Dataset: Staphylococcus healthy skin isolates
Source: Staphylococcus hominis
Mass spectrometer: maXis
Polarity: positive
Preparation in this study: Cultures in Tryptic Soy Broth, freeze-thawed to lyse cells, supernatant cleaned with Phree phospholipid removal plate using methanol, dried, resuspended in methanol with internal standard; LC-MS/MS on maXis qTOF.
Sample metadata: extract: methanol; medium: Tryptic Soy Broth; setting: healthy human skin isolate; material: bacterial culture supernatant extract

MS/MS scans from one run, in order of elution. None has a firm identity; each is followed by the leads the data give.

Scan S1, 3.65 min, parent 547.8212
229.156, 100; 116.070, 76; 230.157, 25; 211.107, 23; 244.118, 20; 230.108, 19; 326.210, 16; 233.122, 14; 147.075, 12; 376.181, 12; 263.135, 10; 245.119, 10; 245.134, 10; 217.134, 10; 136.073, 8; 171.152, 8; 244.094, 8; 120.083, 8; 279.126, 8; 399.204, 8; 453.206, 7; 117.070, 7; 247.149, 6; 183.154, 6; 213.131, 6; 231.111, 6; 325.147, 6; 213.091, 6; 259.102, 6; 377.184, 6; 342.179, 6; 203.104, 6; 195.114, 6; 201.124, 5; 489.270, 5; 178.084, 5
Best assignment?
Fragments with one fitting formula: 147.075 C5H11N2O3+, 116.070 C5H10NO2+. No confident formula. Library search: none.

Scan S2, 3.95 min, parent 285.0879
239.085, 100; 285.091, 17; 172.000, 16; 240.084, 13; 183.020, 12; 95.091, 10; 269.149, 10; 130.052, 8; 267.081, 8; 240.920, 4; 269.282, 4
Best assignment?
Candidate ion formulas, none certain: C12H17N2O4S+ 0.18. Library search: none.

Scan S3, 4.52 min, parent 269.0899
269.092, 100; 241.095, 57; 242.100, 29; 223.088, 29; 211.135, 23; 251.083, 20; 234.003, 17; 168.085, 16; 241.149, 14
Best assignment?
Ion C15H13N2O3+, likely [M+H]+ of C15H12N2O3; structure open. This scan alone may not settle the call. Estimated probability 0.74.
Peak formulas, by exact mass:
- 269.092 = C15H13N2O3+ precursor
- 251.083 = C15H11N2O2+ loss of H2O
- 241.095 = C14H13N2O2+ loss of CO
- 223.088 = C14H11N2O+ loss of CH2O2

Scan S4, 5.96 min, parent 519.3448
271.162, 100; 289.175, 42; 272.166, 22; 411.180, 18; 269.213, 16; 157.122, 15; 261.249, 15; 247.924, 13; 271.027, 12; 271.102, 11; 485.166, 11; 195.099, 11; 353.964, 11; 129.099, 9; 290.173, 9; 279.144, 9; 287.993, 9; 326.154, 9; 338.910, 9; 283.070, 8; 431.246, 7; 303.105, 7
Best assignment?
The ion is C32H48NaO4+. This scan alone may not settle the call. Much of the strong signal is not assigned to this ion.
